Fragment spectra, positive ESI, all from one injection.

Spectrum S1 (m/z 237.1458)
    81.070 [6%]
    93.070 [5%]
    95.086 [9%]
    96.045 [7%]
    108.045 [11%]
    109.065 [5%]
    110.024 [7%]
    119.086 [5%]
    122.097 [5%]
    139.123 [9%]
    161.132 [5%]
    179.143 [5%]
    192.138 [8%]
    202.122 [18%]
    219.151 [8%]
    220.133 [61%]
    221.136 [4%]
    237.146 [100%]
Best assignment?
Tentative composition C12H22NaO3+. The call may need more than this one scan. It comes off at 3.4 min.

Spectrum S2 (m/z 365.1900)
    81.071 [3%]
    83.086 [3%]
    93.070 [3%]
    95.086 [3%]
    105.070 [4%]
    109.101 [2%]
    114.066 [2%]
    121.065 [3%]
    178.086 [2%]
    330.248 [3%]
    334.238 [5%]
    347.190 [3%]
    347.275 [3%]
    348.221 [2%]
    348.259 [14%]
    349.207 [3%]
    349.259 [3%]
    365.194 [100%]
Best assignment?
Low-mass fragments fit 121.065 C8H9O+, 105.070 C8H9+, 95.086 C7H11+, 83.086 C6H11+, 81.071 C6H9+. It comes off at 3.4 min.

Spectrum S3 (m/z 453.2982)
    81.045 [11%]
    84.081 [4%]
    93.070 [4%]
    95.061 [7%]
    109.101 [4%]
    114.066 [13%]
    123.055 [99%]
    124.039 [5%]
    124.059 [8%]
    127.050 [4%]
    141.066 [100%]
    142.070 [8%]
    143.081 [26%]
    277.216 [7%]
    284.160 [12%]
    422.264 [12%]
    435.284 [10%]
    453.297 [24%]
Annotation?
Low-mass fragments fit 143.081 C6H11N2O2+, 141.066 C6H9N2O2+, 123.055 C6H7N2O+, 114.066 C4H8N3O+, 81.045 C4H5N2+. It comes off at 3.4 min.

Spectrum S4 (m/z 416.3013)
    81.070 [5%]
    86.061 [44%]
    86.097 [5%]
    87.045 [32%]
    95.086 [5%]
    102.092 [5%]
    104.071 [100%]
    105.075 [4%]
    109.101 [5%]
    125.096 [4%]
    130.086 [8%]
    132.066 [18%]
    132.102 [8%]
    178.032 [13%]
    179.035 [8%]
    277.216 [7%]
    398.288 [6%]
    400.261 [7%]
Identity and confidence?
Likely formula C22H41NO6 ([M+H]+, ion C22H42NO6+). Confidence 0.70. It comes off at 3.4 min.

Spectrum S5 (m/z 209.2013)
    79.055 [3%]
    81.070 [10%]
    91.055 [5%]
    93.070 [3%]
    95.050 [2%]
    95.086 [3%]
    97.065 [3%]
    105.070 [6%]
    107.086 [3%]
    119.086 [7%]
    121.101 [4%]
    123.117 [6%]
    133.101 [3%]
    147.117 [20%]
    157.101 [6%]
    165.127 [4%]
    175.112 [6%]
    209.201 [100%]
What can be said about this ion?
Tentative composition C13H25N2+. It comes off at 3.4 min.

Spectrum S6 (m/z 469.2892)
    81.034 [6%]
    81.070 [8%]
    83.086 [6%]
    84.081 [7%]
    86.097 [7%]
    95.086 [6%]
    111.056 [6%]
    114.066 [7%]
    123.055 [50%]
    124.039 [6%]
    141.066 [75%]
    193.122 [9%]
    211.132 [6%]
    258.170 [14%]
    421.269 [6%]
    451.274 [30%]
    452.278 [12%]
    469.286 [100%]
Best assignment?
Low-mass fragments fit 141.066 C6H9N2O2+, 123.055 C6H7N2O+, 86.097 C5H12N+, 84.081 C5H10N+, 81.070 C6H9+. It comes off at 3.5 min.

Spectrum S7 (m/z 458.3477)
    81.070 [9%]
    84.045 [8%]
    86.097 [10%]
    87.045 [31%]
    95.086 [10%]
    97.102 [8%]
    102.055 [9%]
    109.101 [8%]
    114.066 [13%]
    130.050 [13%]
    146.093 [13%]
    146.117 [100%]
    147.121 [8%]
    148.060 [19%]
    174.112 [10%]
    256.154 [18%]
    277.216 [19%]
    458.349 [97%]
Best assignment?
Low-mass fragments fit 130.050 C5H8NO3+, 95.086 C7H11+, 87.045 C4H7O2+. Formula candidates: C25H48NO6+ (81% of fragment height). It comes off at 3.5 min.

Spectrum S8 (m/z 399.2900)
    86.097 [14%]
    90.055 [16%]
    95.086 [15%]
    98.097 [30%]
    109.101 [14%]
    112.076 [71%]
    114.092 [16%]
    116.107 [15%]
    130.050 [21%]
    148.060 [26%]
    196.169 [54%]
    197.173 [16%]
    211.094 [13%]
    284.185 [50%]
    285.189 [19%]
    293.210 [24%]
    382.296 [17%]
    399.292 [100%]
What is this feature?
Low-mass fragments fit 130.050 C5H8NO3+, 114.092 C6H12NO+, 112.076 C6H10NO+, 98.097 C6H12N+, 90.055 C3H8NO2+. It comes off at 3.5 min.

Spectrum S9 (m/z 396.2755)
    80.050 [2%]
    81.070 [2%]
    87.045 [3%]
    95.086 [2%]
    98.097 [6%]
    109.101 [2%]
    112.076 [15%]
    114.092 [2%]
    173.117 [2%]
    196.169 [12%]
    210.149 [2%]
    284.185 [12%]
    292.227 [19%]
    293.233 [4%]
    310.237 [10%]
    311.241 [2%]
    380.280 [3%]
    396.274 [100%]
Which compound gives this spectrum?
Tentative composition C22H38NO5+. A better scan would help confirm this. Confidence 0.64. It comes off at 3.5 min.

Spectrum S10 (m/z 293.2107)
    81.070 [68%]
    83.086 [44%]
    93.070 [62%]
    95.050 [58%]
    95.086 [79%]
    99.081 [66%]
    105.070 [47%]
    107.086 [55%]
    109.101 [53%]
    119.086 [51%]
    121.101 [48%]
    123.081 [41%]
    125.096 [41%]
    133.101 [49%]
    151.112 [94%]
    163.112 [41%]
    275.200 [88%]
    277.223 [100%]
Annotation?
Precursor loses H2O to 275.200. Low-mass fragments fit 99.081 C6H11O+, 95.086 C7H11+, 95.050 C6H7O+, 93.070 C7H9+, 81.070 C6H9+. It comes off at 3.5 min.

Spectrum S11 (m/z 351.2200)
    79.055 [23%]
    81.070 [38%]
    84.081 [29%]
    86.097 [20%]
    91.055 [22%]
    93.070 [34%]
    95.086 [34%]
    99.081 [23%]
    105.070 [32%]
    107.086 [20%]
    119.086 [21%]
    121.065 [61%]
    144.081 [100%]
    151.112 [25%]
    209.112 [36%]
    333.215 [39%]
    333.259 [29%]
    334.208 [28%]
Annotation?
Low-mass fragments fit 144.081 C10H10N+, 121.065 C8H9O+, 95.086 C7H11+, 93.070 C7H9+, 81.070 C6H9+. It comes off at 3.5 min.

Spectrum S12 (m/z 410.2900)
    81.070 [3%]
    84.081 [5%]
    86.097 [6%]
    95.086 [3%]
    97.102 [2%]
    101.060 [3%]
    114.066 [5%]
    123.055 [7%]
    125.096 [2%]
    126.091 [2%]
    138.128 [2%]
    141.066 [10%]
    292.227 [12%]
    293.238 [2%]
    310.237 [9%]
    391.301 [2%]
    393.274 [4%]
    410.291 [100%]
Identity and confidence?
Tentative composition C23H40NO5+. Confidence 0.82. It comes off at 3.5 min.

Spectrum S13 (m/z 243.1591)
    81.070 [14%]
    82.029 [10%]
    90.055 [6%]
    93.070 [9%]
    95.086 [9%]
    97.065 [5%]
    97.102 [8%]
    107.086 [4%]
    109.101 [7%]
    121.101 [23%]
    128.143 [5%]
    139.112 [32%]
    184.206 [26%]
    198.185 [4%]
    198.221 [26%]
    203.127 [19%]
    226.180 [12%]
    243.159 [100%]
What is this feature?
Precursor loses C6H10O4 to 97.102. Tentative composition C13H23O4+. Confidence 0.85. It comes off at 3.5 min.

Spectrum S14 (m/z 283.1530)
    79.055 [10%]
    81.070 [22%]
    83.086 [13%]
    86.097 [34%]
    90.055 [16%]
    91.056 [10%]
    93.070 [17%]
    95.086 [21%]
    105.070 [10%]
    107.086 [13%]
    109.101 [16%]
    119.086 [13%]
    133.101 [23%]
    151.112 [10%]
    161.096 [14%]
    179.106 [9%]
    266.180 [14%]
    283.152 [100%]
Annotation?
Precursor loses C5H8O4 to 151.112. Low-mass fragments fit 95.086 C7H11+, 93.070 C7H9+, 90.055 C3H8NO2+, 86.097 C5H12N+, 81.070 C6H9+. It comes off at 3.5 min.

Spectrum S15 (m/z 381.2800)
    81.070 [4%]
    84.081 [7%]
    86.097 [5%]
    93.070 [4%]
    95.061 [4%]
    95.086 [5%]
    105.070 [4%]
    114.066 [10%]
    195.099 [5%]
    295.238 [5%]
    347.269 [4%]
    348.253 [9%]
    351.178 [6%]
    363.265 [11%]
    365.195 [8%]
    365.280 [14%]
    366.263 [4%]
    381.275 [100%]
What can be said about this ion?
Low-mass fragments fit 114.066 C4H8N3O+, 95.086 C7H11+, 95.061 C5H7N2+, 86.097 C5H12N+, 84.081 C5H10N+. It comes off at 3.5 min.

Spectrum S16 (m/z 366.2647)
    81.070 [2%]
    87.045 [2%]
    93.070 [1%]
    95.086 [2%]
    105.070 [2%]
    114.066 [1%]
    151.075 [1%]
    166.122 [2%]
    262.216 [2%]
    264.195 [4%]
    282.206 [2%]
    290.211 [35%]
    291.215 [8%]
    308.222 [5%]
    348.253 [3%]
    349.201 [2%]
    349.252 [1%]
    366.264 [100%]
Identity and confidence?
Tentative composition C21H36NO4+. Confidence 0.57. It comes off at 3.5 min.

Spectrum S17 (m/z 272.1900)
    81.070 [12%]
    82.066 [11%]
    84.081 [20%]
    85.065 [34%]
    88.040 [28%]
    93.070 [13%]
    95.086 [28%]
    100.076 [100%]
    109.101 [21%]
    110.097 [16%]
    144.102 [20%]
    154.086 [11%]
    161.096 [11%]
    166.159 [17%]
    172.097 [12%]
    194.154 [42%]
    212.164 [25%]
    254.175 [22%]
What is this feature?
Low-mass fragments fit 166.159 C11H20N+, 110.097 C7H12N+, 109.101 C8H13+, 95.086 C7H11+, 84.081 C5H10N+. It comes off at 3.5 min.

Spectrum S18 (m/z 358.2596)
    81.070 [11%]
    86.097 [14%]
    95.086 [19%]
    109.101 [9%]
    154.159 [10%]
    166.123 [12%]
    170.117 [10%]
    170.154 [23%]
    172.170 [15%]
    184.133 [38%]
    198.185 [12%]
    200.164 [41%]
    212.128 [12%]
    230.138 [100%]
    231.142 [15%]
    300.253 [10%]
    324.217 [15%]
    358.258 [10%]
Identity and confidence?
Low-mass fragments fit 154.159 C10H20N+, 109.101 C8H13+, 95.086 C7H11+, 86.097 C5H12N+, 81.070 C6H9+. Formula candidates: C19H36NO5+ (95% of fragment height). It comes off at 3.5 min.

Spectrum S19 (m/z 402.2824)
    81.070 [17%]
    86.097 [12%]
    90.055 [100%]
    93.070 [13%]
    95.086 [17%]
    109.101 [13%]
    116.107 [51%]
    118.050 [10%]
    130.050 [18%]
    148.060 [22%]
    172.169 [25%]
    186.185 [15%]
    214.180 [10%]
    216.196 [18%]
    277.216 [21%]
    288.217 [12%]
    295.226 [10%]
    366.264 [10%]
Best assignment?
Low-mass fragments fit 130.050 C5H8NO3+, 116.107 C6H14NO+, 95.086 C7H11+, 90.055 C3H8NO2+, 81.070 C6H9+. It comes off at 3.5 min.

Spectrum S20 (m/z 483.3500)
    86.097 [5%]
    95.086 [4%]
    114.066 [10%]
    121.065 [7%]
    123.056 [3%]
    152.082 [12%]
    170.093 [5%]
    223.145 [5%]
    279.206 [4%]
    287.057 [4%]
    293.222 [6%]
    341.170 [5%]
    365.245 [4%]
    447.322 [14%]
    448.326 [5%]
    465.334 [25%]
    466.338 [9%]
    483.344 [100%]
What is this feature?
Low-mass fragments fit 170.093 C7H12N3O2+, 152.082 C7H10N3O+, 121.065 C8H9O+, 114.066 C4H8N3O+, 86.097 C5H12N+. It comes off at 3.5 min.

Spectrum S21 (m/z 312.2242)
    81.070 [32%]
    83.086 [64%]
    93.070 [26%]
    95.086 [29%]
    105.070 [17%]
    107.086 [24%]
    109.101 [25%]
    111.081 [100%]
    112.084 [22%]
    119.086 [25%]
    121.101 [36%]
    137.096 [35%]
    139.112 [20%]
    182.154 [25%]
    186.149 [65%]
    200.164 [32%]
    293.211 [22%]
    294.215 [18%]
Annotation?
Precursor loses H2O to 294.215. Tentative composition C18H31O4+. What was isolated is the M+1 isotope of that ion. Confidence 0.71. It comes off at 3.5 min.

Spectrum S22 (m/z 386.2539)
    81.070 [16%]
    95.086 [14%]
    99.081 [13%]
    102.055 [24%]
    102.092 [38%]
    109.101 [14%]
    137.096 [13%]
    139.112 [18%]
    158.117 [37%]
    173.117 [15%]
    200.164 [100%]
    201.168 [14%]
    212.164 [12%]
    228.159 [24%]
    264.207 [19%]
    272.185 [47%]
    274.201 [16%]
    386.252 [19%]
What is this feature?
Tentative composition C20H36NO6+. Confidence 0.86. It comes off at 3.5 min.

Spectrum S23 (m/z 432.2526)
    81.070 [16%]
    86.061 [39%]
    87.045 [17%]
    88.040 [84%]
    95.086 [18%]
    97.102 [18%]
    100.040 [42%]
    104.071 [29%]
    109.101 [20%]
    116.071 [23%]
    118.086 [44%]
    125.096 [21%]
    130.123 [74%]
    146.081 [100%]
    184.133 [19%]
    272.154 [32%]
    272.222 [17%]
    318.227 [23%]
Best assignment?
Low-mass fragments fit 146.081 C6H12NO3+, 130.123 C7H16NO+, 118.086 C5H12NO2+, 100.040 C4H6NO2+, 88.040 C3H6NO2+. Formula candidates: C28H34NO3+ (90% of fragment height); C20H38N3O5S+ (95% of fragment height). If right, neutral C28H33NO3, [M+H]+. It comes off at 3.5 min.

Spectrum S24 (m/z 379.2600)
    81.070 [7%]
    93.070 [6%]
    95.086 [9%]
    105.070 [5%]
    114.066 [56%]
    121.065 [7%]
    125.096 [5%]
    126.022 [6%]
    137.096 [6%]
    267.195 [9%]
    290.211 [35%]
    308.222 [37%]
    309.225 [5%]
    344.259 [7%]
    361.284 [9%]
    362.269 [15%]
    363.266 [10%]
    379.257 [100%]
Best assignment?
Low-mass fragments fit 121.065 C8H9O+, 114.066 C4H8N3O+, 95.086 C7H11+, 93.070 C7H9+, 81.070 C6H9+. It comes off at 3.5 min.

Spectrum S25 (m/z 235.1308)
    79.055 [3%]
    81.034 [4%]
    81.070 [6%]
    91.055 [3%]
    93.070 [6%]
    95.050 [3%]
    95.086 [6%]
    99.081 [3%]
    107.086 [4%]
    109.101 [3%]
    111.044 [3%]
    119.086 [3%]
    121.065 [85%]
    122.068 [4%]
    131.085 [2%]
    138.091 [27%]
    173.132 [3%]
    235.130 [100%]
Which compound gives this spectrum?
Likely formula C12H20O3 ([M+Na]+, ion C12H20NaO3+). This ion alone may not settle the call. Confidence 0.81. It comes off at 3.5 min.

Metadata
Organism listed for the study: Homo sapiens
Instrument: Q Exactive
Preparation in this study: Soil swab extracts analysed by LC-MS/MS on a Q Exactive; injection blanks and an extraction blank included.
Run details: time: 14 days since placement; material: soil beneath corpse left hip; treatment: corpse decomposition; health: post rupture; setting: pine forest
Project: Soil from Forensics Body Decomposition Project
